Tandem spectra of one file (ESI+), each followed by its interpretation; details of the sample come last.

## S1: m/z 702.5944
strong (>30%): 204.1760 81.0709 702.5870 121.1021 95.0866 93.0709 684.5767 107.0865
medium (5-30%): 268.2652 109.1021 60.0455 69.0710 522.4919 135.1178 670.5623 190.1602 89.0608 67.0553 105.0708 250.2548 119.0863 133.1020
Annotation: Low-mass fragments fit 119.0863 C9H11+. Formula: undetermined. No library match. Retention 8.8 min.

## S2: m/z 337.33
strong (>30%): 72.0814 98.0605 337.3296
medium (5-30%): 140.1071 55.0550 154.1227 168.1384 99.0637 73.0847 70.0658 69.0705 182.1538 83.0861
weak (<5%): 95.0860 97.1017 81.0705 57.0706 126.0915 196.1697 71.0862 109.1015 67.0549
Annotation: A weak lead: FA 18:1 amide of pyrrolidine, C22H41NO, [M+H]+. What was isolated is the M+1 isotope of that ion. Estimated probability 0.69. Retention 8.2 min.

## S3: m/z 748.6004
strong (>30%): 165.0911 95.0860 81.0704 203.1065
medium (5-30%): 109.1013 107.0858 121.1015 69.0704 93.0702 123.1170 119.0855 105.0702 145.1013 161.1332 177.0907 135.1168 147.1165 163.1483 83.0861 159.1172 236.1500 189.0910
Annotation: Low-mass fragments fit 109.1013 C8H13+, 95.0860 C7H11+, 81.0704 C6H9+. Formula: undetermined. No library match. Retention 9.2 min.

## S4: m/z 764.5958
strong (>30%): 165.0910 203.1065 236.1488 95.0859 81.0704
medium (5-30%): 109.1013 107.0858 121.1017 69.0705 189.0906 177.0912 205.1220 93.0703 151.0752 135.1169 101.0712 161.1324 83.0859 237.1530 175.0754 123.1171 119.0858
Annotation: Low-mass fragments fit 109.1013 C8H13+, 95.0859 C7H11+, 81.0704 C6H9+. Formula: undetermined. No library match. Retention 9.2 min.

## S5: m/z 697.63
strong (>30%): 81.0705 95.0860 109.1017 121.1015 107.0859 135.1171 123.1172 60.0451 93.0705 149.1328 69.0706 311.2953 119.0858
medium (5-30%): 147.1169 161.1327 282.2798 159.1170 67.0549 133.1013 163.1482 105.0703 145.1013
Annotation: Low-mass fragments fit 109.1017 C8H13+, 95.0860 C7H11+, 81.0705 C6H9+. Formula: undetermined. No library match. Retention 8.7 min.

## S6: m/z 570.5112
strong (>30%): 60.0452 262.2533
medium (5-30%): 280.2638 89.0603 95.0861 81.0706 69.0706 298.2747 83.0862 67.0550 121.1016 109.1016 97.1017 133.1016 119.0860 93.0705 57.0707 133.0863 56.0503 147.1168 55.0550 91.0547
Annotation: Low-mass fragments fit 95.0861 C7H11+, 89.0603 C4H9O2+, 81.0706 C6H9+. Formula: undetermined. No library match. Retention 8.6 min.

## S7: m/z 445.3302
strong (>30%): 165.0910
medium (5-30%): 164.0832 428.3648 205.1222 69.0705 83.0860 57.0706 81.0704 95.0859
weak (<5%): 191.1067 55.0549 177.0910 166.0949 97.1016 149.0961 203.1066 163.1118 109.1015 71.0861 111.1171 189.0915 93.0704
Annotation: Low-mass fragments fit 83.0860 C6H11+, 69.0705 C5H9+, 57.0706 C4H9+. Formula: undetermined. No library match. Retention 8.1 min.

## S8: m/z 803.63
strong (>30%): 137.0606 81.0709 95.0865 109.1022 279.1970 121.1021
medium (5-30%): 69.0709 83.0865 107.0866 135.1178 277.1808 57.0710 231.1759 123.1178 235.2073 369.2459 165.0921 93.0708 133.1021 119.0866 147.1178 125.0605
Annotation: Low-mass fragments fit 137.0606 C8H9O2+, 125.0605 C7H9O2+. Formula: undetermined. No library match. Retention 8.8 min.

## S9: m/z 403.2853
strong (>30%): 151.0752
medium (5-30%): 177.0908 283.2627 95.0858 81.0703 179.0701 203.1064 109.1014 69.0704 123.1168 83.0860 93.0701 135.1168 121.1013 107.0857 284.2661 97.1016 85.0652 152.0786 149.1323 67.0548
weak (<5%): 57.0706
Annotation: Low-mass fragments fit 109.1014 C8H13+, 95.0858 C7H11+, 81.0703 C6H9+. Formula: undetermined. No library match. Retention 8.0 min.

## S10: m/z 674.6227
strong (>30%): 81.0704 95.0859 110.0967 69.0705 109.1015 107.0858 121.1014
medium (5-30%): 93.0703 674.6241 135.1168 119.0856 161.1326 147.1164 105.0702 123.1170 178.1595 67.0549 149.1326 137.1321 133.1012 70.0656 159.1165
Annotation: Low-mass fragments fit 110.0967 C7H12N+, 95.0859 C7H11+, 81.0704 C6H9+. Formula: undetermined. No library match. Retention 9.6 min.

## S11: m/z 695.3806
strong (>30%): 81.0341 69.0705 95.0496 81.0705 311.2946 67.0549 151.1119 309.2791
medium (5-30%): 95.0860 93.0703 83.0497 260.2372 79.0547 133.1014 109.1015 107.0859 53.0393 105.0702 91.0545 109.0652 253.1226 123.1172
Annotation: Low-mass fragments fit 95.0496 C6H7O+, 81.0341 C5H5O+, 69.0705 C5H9+. Formula: undetermined. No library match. Retention 8.0 min.

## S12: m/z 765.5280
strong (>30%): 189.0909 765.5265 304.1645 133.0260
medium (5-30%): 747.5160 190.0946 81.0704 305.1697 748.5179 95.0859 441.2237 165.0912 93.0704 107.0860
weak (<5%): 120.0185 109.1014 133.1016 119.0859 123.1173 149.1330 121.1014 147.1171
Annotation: Low-mass fragments fit 95.0859 C7H11+, 93.0704 C7H9+, 81.0704 C6H9+. Formula: undetermined. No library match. Retention 8.6 min.

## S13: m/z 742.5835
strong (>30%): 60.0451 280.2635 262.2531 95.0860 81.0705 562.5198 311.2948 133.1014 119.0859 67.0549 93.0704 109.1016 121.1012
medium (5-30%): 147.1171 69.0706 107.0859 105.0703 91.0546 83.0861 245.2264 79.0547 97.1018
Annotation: Low-mass fragments fit 95.0860 C7H11+, 81.0705 C6H9+, 60.0451 C2H6NO+. Formula: undetermined. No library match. Retention 8.6 min.

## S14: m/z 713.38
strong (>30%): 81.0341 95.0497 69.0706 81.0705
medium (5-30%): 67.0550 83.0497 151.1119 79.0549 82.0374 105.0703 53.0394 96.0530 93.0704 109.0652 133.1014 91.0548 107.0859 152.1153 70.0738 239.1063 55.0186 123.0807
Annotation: Low-mass fragments fit 95.0497 C6H7O+, 81.0341 C5H5O+, 69.0706 C5H9+. Formula: undetermined. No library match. Retention 7.7 min.

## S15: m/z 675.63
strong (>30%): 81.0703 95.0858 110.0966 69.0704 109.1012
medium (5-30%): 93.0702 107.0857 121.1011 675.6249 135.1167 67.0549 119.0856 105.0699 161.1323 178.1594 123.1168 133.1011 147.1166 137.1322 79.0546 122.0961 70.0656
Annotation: Low-mass fragments fit 110.0966 C7H12N+, 95.0858 C7H11+, 81.0703 C6H9+. Formula: undetermined. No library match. Retention 9.6 min.

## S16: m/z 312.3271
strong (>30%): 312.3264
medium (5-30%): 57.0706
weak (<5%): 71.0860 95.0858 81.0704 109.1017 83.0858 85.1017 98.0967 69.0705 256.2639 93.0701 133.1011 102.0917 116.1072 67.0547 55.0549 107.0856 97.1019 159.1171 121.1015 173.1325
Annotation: Low-mass fragments fit 95.0858 C7H11+, 71.0860 C5H11+, 57.0706 C4H9+. Formula: undetermined. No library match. Retention 8.5 min.

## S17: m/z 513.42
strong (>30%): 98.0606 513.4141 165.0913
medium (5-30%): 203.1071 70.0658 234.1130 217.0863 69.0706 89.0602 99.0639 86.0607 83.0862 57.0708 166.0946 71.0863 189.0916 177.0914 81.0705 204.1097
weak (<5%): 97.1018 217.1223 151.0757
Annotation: Low-mass fragments fit 98.0606 C5H8NO+, 70.0658 C4H8N+, 69.0706 C5H9+. Formula: undetermined. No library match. Retention 8.7 min.

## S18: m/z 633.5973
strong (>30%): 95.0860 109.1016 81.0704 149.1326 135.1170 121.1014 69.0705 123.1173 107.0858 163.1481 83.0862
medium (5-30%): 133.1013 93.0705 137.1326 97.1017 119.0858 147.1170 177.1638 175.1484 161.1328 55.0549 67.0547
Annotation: Low-mass fragments fit 109.1016 C8H13+, 95.0860 C7H11+, 81.0704 C6H9+. Formula: undetermined. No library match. Retention 9.6 min.

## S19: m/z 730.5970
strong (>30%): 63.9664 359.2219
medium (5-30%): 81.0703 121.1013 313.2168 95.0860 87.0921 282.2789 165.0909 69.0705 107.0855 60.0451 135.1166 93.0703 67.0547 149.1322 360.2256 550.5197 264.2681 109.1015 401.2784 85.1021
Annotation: Low-mass fragments fit 95.0860 C7H11+, 87.0921 C4H11N2+, 81.0703 C6H9+. Formula: undetermined. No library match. Retention 9.6 min.

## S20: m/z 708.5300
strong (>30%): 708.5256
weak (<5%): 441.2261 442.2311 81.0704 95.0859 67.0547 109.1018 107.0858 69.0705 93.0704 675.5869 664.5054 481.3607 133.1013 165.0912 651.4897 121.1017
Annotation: Low-mass fragments fit 95.0859 C7H11+, 81.0704 C6H9+, 67.0547 C5H7+. Formula: undetermined. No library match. Retention 9.6 min.

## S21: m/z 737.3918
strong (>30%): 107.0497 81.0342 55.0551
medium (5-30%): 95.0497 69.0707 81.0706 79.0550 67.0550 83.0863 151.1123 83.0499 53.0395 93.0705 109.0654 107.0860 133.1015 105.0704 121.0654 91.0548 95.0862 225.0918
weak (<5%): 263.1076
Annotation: Low-mass fragments fit 107.0497 C7H7O+, 95.0497 C6H7O+, 81.0342 C5H5O+. Formula: undetermined. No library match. Retention 8.0 min.

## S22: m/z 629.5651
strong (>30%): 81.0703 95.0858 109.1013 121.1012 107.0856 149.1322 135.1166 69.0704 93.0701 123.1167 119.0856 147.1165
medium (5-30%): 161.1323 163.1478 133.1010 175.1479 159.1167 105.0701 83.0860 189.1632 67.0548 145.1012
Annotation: Low-mass fragments fit 109.1013 C8H13+, 95.0858 C7H11+, 81.0703 C6H9+. Formula: undetermined. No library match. Retention 8.8 min.

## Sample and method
Organism or sample type: Euphorbiaceae
MS platform: Q-Exactive Plus
Preparation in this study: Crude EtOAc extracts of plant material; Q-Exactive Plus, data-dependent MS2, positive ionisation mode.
Extract: ethyl acetate
Setting: New Caledonia
Material: plant crude extract
Method: Q-Exactive Plus, ddMS2, positive mode
Study: New Caledonian Euphorbiaceae part1
MassIVE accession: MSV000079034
